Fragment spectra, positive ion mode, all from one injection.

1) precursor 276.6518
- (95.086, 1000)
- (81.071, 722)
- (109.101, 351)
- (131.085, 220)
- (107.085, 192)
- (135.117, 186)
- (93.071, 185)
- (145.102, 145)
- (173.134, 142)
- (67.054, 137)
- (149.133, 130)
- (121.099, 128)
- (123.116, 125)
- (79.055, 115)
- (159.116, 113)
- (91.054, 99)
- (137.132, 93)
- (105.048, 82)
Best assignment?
Small ions: 67.054 C5H7+. RT = 7.0 min

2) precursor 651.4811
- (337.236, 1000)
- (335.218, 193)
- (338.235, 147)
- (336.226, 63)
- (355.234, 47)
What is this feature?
Tentative composition C36H68NaO8+. Another ion of the same compound would help confirm this. (p = 0.59). RT = 6.2 min.
Annotated peaks: 335.218: C18H32NaO4+; 355.234: C16H35O8+

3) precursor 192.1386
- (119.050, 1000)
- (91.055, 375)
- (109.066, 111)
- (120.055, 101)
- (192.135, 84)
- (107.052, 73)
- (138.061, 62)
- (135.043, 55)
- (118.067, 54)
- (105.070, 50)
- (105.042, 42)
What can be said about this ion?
Tentative composition C12H18NO+. The call may need more than this one scan. RT = 5.2 min

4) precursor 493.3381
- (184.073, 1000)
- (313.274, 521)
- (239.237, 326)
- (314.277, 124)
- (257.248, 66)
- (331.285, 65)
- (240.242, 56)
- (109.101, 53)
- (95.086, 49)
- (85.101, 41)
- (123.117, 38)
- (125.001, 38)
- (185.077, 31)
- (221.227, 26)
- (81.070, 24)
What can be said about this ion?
Neutral losses: C6H12O6 to 313.274. Small ions: 109.101 C8H13+. RT = 6.9 min

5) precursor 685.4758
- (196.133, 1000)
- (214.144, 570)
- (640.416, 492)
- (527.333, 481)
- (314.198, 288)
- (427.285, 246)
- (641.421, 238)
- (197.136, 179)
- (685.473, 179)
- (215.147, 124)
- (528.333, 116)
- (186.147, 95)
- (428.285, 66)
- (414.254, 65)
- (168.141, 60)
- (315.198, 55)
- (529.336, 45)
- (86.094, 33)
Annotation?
[M+NH4]+ of C35H61N3O9; a weak lead is Enniatin I, CCC(C)C1OC(=O)C(C(C)C)N(C)C(=O)C(C(C)C)OC(=O)C(C(C)C)N(C)C(=O)C(C(C)CC)OC(=O)C(C(C)C)N(C)C1=O or something close to it. Class: Peptidomimetics. (p = 0.52). RT = 7.9 min.
Annotated peaks: 196.133: C11H18NO2+; 214.144: C11H20NO3+; 314.198: C19H26N2O2+•; 527.333: C27H47N2O8+; 640.416: C33H58N3O9+ (C2H7N lost); 685.473: precursor

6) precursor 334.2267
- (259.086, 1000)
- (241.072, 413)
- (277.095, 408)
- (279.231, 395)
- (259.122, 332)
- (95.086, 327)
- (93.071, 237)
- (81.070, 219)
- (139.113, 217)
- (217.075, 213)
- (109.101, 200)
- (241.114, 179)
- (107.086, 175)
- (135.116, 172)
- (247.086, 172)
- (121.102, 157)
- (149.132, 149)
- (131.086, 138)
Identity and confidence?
Small ions: 149.132 C11H17+, 135.116 C10H15+, 109.101 C8H13+, 107.086 C8H11+, 95.086 C7H11+, 81.070 C6H9+. RT = 6.4 min

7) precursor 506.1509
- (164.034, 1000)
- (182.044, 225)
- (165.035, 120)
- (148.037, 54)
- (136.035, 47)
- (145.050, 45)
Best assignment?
[M+H]+ of C20H27NO14; probably DIBOA + O-Hex-Hex, O=C1C(OC2OC(CO)C(OC3OC(CO)C(O)C(O)C3O)C(O)C2O)Oc2ccccc2N1O or a near isomer. Class: Benzoxazines. (p = 0.90). RT = 1.7 min.
Annotated peaks: 145.050: C6H9O4+; 164.034: C8H6NO3+; 182.044: C8H8NO4+
Structure candidates for C20H27NO14 [M+H]+, most likely first: DIBOA + O-Hex-Hex, O=C1C(OC2OC(CO)C(OC3OC(CO)C(O)C(O)C3O)C(O)C2O)Oc2ccccc2N1O 0.18; O=C1C(OC2OC(COC3OC(CO)C(O)C(O)C3O)C(O)C(O)C2O)Oc2ccccc2N1O (in silico) 0.04; none of these 0.78

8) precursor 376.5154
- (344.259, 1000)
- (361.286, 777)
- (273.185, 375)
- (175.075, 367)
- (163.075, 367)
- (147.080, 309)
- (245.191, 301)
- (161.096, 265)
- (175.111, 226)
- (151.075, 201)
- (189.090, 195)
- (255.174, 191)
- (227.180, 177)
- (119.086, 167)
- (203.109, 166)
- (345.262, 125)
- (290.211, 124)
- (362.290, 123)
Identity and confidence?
No annotation. RT = 5.3 min

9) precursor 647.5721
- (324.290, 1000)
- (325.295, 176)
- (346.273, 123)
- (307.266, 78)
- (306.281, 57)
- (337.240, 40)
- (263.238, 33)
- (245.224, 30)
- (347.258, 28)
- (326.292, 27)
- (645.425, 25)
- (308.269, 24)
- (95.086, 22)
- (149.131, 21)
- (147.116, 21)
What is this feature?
Tentative composition C40H75N2O4+. (p = 0.62). RT = 7.7 min.
Annotated peaks: 324.290: C20H38NO2+; 346.273: C22H36NO2+

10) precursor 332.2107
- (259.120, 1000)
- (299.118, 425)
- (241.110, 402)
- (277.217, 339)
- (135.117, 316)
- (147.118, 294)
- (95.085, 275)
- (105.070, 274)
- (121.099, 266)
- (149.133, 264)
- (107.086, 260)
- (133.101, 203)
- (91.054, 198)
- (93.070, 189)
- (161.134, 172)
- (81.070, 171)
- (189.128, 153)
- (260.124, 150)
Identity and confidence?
Small ions: 149.133 C11H17+, 135.117 C10H15+, 133.101 C10H13+, 107.086 C8H11+, 105.070 C8H9+, 95.085 C7H11+, 93.070 C7H9+, 91.054 C7H7+, 81.070 C6H9+. Commonly read as 91.054 (benzyl or tropylium), though other structures fit. RT = 6.0 min

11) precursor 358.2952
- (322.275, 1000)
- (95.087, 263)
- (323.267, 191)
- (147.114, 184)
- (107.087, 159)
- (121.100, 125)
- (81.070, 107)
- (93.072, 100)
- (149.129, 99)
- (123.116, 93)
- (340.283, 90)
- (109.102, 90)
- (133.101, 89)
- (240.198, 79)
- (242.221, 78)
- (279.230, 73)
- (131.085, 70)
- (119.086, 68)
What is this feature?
Neutral losses: 2 H2O to 322.275. Tentative formulas, best first: C20H40NO4+ 0.84. The first would be C20H39NO4 as [M+H]+. Assuming C20H40NO4+: peaks explained: 340.283 C20H38NO3+, 322.275 C20H36NO2+, 133.101 C10H13+, 131.085 C10H11+, 123.116 C9H15+, 119.086 C9H11+, 95.087 C7H11+, 81.070 C6H9+. RT = 5.6 min

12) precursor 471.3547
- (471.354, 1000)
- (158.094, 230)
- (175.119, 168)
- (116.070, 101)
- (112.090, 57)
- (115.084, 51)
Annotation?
Tentative composition C24H47N4O5+. Class: Carboxylic acids and derivatives. (p = 0.72). RT = 5.1 min.
Annotated peaks: 116.070: C5H10NO2+; 175.119: C6H15N4O2+; 471.354: precursor

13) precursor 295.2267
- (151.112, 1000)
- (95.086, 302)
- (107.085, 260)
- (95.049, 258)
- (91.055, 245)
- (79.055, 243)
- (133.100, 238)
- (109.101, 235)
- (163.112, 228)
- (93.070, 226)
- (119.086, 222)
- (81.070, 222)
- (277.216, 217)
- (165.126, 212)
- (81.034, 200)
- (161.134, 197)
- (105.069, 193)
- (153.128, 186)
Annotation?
Tentatively the lipid FA 18:3;O (C18H30O3, [M+H]+). (p = 0.69). RT = 7.3 min.
Annotated peaks: 79.055: C6H7+; 81.034: C5H5O+; 81.070: C6H9+; 91.055: C7H7+; 93.070: C7H9+; 95.049: C6H7O+; 95.086: C7H11+; 107.085: C8H11+; 109.101: C8H13+; 119.086: C9H11+; 151.112: C10H15O+; 153.128: C10H17O+; 163.112: C11H15O+; 277.216: C18H29O2+ (H2O lost)

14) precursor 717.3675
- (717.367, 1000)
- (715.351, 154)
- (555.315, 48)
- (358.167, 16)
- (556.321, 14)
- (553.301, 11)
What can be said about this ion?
Neutral losses: C6H10O5 to 555.315. Tentative formulas, best first: C30H57N2O17+ 0.21; C39H57O10S+ 0.13. RT = 5.8 min

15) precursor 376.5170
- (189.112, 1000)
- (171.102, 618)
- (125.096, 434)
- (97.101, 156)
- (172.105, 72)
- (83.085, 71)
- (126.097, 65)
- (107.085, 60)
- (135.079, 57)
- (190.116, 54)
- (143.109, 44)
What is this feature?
Small ions: 171.102 C9H15O3+, 125.096 C8H13O+, 107.085 C8H11+, 97.101 C7H13+, 83.085 C6H11+. RT = 4.0 min

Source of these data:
Source given for the study: food metagenome
Mass spectrometer: maXis
Preparation in this study: Ethanol extraction of food samples; C18 reversed-phase UHPLC on a Bruker maXis Impact, positive-mode LC-MS/MS.
Material: semolina flour
Extract: ethanol
Food group: Wheat_rolled_cooked_NS_as_to_fat_added_in_cooking
Method: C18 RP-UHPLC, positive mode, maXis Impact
Data set: GFOP - Food - Plate15 grain
Keywords: Global FoodOmics, GFOP, food, grain, metabolome, microbiome
